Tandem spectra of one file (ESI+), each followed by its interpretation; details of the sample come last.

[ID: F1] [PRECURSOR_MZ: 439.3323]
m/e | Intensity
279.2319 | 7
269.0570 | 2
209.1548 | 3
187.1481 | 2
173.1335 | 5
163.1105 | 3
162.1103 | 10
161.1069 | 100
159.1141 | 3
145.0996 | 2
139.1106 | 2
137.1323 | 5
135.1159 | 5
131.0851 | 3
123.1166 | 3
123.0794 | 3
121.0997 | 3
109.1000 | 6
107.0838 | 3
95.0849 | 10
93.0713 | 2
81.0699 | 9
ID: By mass alone: 161.1069 C10H13N2+, 109.1000 C8H13+, 95.0849 C7H11+, 81.0699 C6H9+. Retention 4.7 min.

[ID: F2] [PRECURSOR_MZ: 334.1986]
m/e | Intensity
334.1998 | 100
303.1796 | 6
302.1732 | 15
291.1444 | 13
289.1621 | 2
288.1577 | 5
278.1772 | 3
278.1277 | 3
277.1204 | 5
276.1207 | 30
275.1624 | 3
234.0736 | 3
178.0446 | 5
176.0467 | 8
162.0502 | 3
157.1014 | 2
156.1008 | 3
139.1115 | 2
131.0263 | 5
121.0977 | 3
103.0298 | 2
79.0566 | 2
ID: By mass alone: 139.1115 C9H15O+. Retention 4.7 min.

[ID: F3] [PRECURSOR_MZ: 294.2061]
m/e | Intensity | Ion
262.1802 | 11 | 
235.1680 | 24 | C15H23O2+ (loss of C2H5NO)
220.1342 | 8 | 
200.0912 | 11 | 
186.0754 | 100 | 
182.0802 | 24 | C9H12NO3+ (loss of C8H16)
181.0860 | 8 | 
180.1004 | 10 | C10H14NO2+ (loss of C7H14O)
179.1031 | 8 | 
168.0650 | 68 | C8H10NO3+ (loss of C9H18)
155.0697 | 22 | C8H11O3+ (loss of C9H17N)
154.0861 | 9 | C8H12NO2+ (loss of C9H16O)
150.0905 | 10 | C9H12NO+ (loss of C8H16O2)
150.0546 | 11 | C8H8NO2+ (loss of C9H20O)
141.0541 | 66 | C7H9O3+ (loss of C10H19N)
139.1131 | 13 | 
133.0979 | 10 | 
123.0801 | 9 | 
123.0431 | 76 | 
122.0590 | 10 | C7H8NO+ (loss of C10H20O2)
119.0833 | 10 | 
95.0497 | 10 | 
ID: Ion C17H28NO3+, likely [M+H]+ of C17H27NO3; structure open. Retention 4.7 min.

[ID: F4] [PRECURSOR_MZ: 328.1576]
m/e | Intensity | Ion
280.1951 | 7 | 
278.1169 | 7 | 
235.1692 | 5 | C15H23O2+ (loss of CH3NO2S)
198.0223 | 8 | 
193.1205 | 5 | C12H17O2+ (loss of C4H9NO2S)
186.0768 | 34 | 
182.0820 | 11 | 
180.0132 | 7 | 
168.0649 | 19 | C8H10NO3+ (loss of C8H16OS)
163.1077 | 5 | 
156.1012 | 100 | C8H14NO2+ (loss of C8H12O2S)
139.1115 | 13 | C9H15O+ (loss of C7H11NO3S)
139.0752 | 27 | C8H11O2+ (loss of C8H15NO2S)
135.0807 | 5 | C9H11O+ (loss of C7H15NO3S)
133.0992 | 6 | 
129.1252 | 5 | 
124.0760 | 11 | C7H10NO+
123.0802 | 5 | 
115.0733 | 10 | 
111.0787 | 6 | 
97.0634 | 11 | C6H9O+
69.0674 | 5 | 
ID: Ion formula probably C16H26NO4S+. Retention 4.7 min.

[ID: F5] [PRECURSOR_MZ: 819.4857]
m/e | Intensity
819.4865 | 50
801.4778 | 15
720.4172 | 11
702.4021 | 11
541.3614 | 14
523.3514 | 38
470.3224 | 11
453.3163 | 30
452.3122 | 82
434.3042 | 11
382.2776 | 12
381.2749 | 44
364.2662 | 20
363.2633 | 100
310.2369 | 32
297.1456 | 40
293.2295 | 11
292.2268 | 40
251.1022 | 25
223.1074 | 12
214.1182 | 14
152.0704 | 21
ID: By mass alone: 152.0704 C8H10NO2+. Retention 4.8 min.

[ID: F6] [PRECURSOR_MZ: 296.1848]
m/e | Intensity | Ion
294.2164 | 6 | 
278.1787 | 8 | 
235.1674 | 5 | C15H23O2+ (loss of CH3NO2)
187.0776 | 9 | 
186.0753 | 100 | C8H12NO4+ (loss of C8H14)
180.1028 | 6 | 
169.0666 | 6 | 
168.0649 | 67 | C8H10NO3+ (loss of C8H16O)
154.0848 | 11 | C8H12NO2+ (loss of C8H14O2)
153.0894 | 6 | C9H13O2+ (loss of C7H13NO2)
142.0847 | 8 | C7H12NO2+ (loss of C9H14O2)
141.0539 | 16 | C7H9O3+ (loss of C9H17NO)
140.0703 | 9 | C7H10NO2+ (loss of C9H16O2)
139.1118 | 6 | C9H15O+ (loss of C7H11NO3)
135.0796 | 9 | C9H11O+ (loss of C7H15NO3)
123.0799 | 9 | 
123.0433 | 24 | 
121.0979 | 5 | 
107.0854 | 5 | C8H11+ (loss of C8H15NO4)
97.0627 | 7 | 
83.0493 | 6 | C5H7O+
81.0705 | 7 | 
ID: Ion formula probably C16H26NO4+. Retention 4.8 min.
Chance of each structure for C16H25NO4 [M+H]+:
penicillenol C1, CC=CCCCC(C)C(O)=C1C(=O)C(C(C)O)N(C)C1=O (10%)
other (90%)

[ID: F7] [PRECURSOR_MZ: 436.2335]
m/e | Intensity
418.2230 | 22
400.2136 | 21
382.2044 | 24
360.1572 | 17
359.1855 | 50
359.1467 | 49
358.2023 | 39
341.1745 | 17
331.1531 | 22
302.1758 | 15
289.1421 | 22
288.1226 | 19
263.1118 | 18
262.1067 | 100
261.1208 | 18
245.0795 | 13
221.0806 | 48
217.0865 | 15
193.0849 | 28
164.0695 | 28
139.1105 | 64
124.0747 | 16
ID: Not annotated. Retention 4.8 min.

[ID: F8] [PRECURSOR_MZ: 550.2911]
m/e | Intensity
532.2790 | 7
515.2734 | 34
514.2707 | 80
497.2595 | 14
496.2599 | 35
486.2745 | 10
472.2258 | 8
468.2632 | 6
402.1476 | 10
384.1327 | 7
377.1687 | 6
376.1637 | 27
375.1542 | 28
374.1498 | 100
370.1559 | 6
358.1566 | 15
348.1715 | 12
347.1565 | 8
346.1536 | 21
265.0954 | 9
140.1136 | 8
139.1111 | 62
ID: Precursor loses CH2O2 + H2O to 486.2745. By mass alone: 139.1111 C9H15O+. Retention 4.8 min.

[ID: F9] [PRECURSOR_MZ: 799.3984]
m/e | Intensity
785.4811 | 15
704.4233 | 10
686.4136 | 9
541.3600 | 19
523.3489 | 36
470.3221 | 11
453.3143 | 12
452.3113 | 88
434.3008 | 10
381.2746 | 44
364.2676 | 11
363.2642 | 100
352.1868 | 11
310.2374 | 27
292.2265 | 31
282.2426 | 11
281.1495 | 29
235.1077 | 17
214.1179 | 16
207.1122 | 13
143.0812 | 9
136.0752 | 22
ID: By mass alone: 143.0812 C6H11N2O2+, 136.0752 C8H10NO+. Often a marker: 136.0752 (tyrosine immonium); isomers are possible. Retention 4.9 min.

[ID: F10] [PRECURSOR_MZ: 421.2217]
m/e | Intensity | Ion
282.1794 | 9 | 
281.1745 | 41 | C16H25O4+ (loss of C7H8O3)
264.1688 | 10 | 
263.1635 | 53 | C16H23O3+ (loss of C7H10O4)
235.1685 | 29 | C15H23O2+ (loss of C8H10O5)
221.1545 | 7 | 
221.0814 | 12 | 
217.1574 | 10 | C15H21O+
207.1740 | 7 | C14H23O+
205.0853 | 13 | C12H13O3+
195.1737 | 8 | C13H23O+
195.1007 | 15 | C11H15O3+
193.1216 | 32 | C12H17O2+
193.0847 | 11 | C11H13O3+
169.0497 | 18 | C8H9O4+
161.0957 | 8 | C11H13O+
153.0540 | 17 | C8H9O3+
151.0382 | 21 | C8H7O3+
140.1149 | 8 | 
139.1108 | 100 | C9H15O+
125.0592 | 16 | C7H9O2+
123.0424 | 18 | 
ID: Ion formula probably C23H33O7+. Retention 4.9 min.

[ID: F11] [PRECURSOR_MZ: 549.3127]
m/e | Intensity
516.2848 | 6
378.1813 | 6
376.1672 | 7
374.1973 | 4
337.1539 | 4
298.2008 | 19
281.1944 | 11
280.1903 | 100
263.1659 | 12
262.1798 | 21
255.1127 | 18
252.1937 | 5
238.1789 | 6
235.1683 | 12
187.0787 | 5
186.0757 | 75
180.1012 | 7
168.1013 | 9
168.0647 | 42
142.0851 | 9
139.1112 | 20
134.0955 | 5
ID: By mass alone: 168.0647 C8H10NO3+, 139.1112 C9H15O+, 134.0955 C9H12N+. Retention 4.9 min.

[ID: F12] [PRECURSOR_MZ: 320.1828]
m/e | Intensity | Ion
320.1820 | 9 | C16H27NNaO4+ (precursor)
303.1785 | 13 | 
302.1726 | 100 | C16H25NNaO3+ (loss of H2O)
283.3215 | 4 | 
282.3132 | 17 | 
274.2159 | 5 | 
261.1436 | 4 | 
219.1769 | 5 | 
208.0590 | 7 | 
190.0466 | 13 | C8H9NNaO3+ (loss of C8H18O)
179.1093 | 4 | 
165.0918 | 6 | 
151.0751 | 4 | 
147.1208 | 4 | 
139.1127 | 10 | 
137.0958 | 9 | C9H13O+ (loss of C7H14NNaO3)
133.1013 | 6 | C10H13+ (loss of C6H14NNaO4)
123.1175 | 4 | 
123.0791 | 10 | 
121.0996 | 4 | 
119.0849 | 6 | C9H11+
109.1001 | 5 | C8H13+
ID: Ion formula probably C16H27NNaO4+. Retention 5.0 min.

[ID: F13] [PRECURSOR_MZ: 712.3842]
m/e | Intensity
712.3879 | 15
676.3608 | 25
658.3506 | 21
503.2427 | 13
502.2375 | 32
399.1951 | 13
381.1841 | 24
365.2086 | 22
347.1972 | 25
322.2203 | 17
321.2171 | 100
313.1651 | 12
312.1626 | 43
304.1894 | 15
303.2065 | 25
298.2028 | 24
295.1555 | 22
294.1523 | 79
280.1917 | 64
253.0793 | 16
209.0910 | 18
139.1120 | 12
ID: Precursor loses 2 H2O to 676.3608, 3 H2O to 658.3506. Retention 5.0 min.

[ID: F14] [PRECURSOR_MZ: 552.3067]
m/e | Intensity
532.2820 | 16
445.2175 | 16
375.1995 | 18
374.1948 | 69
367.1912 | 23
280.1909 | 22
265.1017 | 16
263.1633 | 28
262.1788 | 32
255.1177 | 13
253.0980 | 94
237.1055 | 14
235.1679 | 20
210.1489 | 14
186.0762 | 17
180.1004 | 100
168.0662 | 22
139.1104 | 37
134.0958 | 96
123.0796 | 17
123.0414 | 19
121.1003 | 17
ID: By mass alone: 134.0958 C9H12N+, 121.1003 C9H13+. Retention 5.0 min.

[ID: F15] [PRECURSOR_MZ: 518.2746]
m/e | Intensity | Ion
501.2715 | 8 | 
500.2632 | 25 | C28H38NO7+ (loss of H2O)
482.2542 | 8 | 
281.1928 | 24 | 
280.1908 | 100 | 
264.1947 | 22 | C16H26NO2+
264.1680 | 17 | 
263.1649 | 84 | C19H21N+•
262.1795 | 46 | C16H24NO2+
235.1689 | 27 | C15H23O2+
234.1851 | 16 | C15H24NO+
222.0838 | 17 | 
221.0806 | 100 | C12H13O4+
210.1486 | 37 | C12H20NO2+
193.1212 | 10 | C12H17O2+
193.0855 | 18 | C11H13O3+
186.0758 | 27 | C8H12NO4+
168.0648 | 15 | C8H10NO3+
165.0913 | 9 | 
164.1077 | 8 | 
152.0706 | 15 | C8H10NO2+
139.1108 | 61 | C9H15O+
ID: Ion formula probably C28H40NO8+. Retention 5.1 min.

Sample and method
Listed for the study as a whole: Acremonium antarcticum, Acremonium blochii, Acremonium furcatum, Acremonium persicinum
MS platform: impact HD
Preparation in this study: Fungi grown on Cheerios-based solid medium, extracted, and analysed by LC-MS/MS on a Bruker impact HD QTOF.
Study design: Diverse fungal isolates were grown on a Cheerios-based medium and their extracts profiled by LC-MS/MS for GNPS molecular networking. Runs include fungal samples, medium controls, blanks and pooled QC.
Run details: medium: Cheerios-based medium; material: fungal culture extract
Dataset: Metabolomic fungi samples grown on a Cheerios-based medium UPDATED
